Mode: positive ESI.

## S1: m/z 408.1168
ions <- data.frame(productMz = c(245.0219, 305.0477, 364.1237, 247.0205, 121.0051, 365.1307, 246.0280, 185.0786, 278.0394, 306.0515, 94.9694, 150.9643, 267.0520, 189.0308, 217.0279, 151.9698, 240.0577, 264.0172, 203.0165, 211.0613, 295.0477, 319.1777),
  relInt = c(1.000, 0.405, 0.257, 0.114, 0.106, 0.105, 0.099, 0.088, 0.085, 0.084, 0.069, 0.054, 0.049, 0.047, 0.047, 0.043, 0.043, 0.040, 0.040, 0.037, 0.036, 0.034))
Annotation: Candidate ion formulas, none certain: C14H23N3O9P+ (80% of fragment height). Retention time: 1.9 min.

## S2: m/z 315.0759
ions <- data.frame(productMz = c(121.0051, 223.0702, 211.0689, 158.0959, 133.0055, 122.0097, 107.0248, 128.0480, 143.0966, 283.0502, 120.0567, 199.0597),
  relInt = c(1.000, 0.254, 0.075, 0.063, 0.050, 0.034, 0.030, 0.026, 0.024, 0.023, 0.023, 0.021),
  annotation = c("C3H6O3P+ (C7H15O4P lost)", NA, NA, NA, "C4H6O3P+ (C6H15O4P lost)", NA, NA, NA, NA, NA, NA, NA))
Annotation: Tentative composition C10H21O7P2+. Retention time: 2.9 min.

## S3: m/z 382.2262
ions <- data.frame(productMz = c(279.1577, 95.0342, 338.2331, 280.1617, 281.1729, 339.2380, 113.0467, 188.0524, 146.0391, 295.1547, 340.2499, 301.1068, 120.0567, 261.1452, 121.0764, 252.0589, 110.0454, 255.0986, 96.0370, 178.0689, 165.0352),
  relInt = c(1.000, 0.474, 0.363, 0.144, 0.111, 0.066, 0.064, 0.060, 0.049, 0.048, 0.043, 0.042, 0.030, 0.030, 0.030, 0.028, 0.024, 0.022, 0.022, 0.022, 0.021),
  annotation = c("C16H23O4+ (C4H9NO2 lost)", "C2H7O4+", "C19H32NO4+ (CO2 lost)", NA, NA, NA, NA, NA, NA, "C16H23O5+ (C4H9NO lost)", NA, NA, NA, NA, NA, NA, NA, NA, NA, NA, NA))
Annotation: Tentative composition C20H32NO6+. Retention time: 0.9 min.

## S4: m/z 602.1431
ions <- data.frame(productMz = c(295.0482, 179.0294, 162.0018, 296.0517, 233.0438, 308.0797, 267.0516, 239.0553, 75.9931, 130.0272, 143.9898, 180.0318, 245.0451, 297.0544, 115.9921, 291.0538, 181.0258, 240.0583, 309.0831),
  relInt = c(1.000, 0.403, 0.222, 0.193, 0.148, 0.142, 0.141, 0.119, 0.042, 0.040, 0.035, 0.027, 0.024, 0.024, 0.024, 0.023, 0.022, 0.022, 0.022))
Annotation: Not annotated. Retention time: 2.3 min.

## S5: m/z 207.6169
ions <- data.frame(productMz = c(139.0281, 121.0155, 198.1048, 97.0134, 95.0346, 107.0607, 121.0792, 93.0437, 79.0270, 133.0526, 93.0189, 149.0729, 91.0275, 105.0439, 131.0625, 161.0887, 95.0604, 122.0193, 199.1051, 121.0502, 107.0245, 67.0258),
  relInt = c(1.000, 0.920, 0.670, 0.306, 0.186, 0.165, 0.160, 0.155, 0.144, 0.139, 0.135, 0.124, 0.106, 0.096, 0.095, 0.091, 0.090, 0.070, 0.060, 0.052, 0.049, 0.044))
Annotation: Unassigned. Retention time: 1.4 min.

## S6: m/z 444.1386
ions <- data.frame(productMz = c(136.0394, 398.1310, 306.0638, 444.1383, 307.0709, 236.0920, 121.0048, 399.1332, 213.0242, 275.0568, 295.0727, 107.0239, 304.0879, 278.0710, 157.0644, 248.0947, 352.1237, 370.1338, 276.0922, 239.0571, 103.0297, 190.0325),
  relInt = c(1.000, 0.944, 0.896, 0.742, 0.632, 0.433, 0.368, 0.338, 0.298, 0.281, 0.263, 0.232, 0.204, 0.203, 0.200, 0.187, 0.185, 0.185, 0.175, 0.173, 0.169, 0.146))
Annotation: Losses from the precursor: CH2O2 to 398.1310. Candidate ion formulas, none certain: C19H23N3NaO8+ (95% of fragment height). Retention time: 3.7 min.

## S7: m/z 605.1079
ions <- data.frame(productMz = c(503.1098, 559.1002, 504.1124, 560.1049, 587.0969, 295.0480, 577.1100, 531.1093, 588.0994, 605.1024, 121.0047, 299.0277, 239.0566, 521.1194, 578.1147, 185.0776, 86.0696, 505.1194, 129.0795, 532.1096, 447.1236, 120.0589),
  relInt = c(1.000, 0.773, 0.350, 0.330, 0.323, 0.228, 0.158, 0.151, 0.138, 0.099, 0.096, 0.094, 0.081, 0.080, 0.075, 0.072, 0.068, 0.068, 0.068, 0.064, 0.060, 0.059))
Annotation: Losses from the precursor: H2O to 587.0969, CO to 577.1100, CH2O2 to 559.1002. Retention time: 2.9 min.

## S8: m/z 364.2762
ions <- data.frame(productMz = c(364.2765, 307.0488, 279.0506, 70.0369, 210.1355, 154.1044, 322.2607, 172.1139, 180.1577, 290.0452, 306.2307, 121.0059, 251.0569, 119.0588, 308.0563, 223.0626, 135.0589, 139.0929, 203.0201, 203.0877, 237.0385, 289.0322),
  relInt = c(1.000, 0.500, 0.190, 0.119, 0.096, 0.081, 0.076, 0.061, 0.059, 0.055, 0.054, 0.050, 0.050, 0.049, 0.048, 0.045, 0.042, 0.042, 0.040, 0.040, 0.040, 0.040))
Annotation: No annotation. Retention time: 3.8 min.

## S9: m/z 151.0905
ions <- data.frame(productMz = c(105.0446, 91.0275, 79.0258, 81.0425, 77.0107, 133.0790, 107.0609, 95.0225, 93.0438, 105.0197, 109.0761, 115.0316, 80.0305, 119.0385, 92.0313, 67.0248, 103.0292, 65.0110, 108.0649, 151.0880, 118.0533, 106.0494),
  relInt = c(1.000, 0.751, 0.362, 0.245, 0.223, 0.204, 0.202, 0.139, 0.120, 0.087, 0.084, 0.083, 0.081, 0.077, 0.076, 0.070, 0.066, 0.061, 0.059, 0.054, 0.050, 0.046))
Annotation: Losses from the precursor: H2O to 133.0790. Retention time: 3.3 min.

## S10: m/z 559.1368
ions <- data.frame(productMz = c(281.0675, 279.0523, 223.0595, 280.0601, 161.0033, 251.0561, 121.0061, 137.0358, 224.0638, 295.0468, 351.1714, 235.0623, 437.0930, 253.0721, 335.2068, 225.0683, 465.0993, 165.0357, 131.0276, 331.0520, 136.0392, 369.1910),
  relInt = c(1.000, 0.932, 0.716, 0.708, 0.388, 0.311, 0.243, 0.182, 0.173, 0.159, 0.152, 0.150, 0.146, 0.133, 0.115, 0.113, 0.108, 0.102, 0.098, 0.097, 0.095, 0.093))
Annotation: Candidate ion formulas, none certain: C24H28N2NaO10S+ (93% of fragment height). Retention time: 4.0 min.

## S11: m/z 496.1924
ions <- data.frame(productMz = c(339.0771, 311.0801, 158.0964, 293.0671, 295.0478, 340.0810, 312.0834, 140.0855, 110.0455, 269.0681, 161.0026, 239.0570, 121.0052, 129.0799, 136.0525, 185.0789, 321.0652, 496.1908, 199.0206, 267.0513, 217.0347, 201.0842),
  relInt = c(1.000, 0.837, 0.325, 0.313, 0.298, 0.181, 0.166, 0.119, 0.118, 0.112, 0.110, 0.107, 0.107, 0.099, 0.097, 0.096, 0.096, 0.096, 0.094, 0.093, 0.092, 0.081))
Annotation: By mass alone: 158.0964 C11H12N+. Candidate ion formulas, none certain: C23H28F2N3O7+ (92% of fragment height). Retention time: 2.7 min.

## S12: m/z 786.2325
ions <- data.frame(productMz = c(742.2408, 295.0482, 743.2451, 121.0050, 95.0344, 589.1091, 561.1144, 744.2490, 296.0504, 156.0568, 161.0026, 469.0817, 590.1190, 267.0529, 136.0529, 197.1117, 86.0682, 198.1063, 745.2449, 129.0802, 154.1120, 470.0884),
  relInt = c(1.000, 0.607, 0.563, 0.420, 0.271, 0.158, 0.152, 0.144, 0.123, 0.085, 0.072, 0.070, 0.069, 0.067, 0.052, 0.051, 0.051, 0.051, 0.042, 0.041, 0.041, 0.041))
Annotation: Losses from the precursor: CO2 to 742.2408. By mass alone: 95.0344 C3H3N4+. Retention time: 3.4 min.

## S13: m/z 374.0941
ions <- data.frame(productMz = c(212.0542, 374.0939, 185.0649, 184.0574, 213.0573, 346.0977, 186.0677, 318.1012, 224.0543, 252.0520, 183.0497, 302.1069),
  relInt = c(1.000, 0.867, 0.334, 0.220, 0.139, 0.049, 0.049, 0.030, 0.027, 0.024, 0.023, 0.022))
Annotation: Unknown. Retention time: 2.4 min.

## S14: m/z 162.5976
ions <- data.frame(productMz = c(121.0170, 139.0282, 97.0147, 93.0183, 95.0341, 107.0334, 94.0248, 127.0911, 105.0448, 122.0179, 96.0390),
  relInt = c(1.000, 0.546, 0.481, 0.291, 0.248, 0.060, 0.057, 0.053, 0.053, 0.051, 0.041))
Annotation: Not annotated. Retention time: 2.4 min.

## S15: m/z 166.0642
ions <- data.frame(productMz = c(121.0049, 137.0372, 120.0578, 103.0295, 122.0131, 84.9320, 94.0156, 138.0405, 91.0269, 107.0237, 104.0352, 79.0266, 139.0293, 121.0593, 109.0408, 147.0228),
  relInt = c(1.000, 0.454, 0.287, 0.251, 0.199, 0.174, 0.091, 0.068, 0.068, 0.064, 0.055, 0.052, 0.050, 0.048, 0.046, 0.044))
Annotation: Losses from the precursor: C2H7N to 121.0049, CH2O2 to 120.0578. Retention time: 1.2 min.

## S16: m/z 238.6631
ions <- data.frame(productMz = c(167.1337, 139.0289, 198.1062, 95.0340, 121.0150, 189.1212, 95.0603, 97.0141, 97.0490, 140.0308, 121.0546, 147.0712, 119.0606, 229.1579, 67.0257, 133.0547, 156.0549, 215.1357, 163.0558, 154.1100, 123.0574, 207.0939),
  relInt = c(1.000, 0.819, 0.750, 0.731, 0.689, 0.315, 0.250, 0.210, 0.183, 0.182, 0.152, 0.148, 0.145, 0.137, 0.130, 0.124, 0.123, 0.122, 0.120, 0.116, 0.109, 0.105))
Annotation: Unknown. Retention time: 3.8 min.

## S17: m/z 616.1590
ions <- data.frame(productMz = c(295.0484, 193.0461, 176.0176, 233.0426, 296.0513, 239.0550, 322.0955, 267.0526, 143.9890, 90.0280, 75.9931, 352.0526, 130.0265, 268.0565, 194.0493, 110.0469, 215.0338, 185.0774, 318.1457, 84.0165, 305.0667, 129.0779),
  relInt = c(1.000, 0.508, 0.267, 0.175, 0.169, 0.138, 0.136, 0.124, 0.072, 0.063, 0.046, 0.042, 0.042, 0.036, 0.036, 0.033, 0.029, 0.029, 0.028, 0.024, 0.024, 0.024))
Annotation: Tentative composition C27H25F3N7O5S+. Retention time: 2.7 min.

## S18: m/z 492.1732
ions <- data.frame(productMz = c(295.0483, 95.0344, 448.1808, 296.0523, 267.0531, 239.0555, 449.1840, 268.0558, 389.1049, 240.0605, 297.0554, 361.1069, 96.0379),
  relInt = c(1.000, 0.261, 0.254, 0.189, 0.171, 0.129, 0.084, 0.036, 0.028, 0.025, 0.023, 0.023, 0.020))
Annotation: Losses from the precursor: CO2 to 448.1808. By mass alone: 95.0344 C3H3N4+. Candidate ion formulas, none certain: C21H26N5O9+ (85% of fragment height). Retention time: 1.3 min.

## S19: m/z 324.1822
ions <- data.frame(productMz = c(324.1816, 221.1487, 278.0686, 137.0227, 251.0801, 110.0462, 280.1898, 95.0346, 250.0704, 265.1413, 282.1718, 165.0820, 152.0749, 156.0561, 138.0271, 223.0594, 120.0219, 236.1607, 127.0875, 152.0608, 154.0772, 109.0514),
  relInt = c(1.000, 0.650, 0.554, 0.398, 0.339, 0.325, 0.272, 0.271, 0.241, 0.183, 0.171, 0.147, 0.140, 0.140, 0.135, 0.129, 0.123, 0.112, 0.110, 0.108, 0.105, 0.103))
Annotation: Losses from the precursor: C2H2O to 282.1718. By mass alone: 95.0346 C3H3N4+. Retention time: 2.8 min.

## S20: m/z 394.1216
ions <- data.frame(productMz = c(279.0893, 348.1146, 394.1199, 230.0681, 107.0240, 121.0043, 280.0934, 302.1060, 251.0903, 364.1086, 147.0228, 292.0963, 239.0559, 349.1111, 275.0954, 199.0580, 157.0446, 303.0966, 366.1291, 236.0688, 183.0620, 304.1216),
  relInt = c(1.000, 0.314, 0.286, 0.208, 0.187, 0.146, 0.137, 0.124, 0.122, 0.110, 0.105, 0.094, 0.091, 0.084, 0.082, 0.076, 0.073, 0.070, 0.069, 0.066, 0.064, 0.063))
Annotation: Losses from the precursor: CH2O to 364.1086, CH2O2 to 348.1146. Retention time: 3.1 min.

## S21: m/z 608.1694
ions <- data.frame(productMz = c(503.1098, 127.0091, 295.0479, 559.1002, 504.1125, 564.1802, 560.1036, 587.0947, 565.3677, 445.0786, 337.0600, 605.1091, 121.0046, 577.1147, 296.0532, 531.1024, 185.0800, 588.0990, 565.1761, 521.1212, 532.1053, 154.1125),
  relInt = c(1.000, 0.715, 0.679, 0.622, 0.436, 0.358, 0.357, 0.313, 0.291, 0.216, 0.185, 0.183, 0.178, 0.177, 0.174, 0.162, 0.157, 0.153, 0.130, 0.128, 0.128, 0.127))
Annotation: Losses from the precursor: CO2 to 564.1802. Candidate ion formulas, none certain: C28H29F3N3O7S+ (74% of fragment height). Retention time: 2.8 min.

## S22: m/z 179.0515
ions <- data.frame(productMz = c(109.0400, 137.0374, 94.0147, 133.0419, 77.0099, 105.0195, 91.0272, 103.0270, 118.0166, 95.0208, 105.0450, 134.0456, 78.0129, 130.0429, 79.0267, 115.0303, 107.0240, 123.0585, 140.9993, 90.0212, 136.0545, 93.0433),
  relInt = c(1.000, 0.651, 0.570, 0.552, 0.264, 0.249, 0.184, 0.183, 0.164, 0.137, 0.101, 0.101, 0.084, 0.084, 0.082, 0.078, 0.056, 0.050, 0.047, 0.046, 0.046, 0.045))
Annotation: By mass alone: 105.0450 C6H5N2+. Retention time: 0.8 min.

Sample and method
Organism: Scutiger ellisii
Acquired on: impact HD
Setting: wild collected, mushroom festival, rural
Extract: methanol
Material: mushroom fruiting body tissue
Study: Mount Pisgah Mushrooms 2019 Samples
Tags: Mushrooms, Mount Pisgah
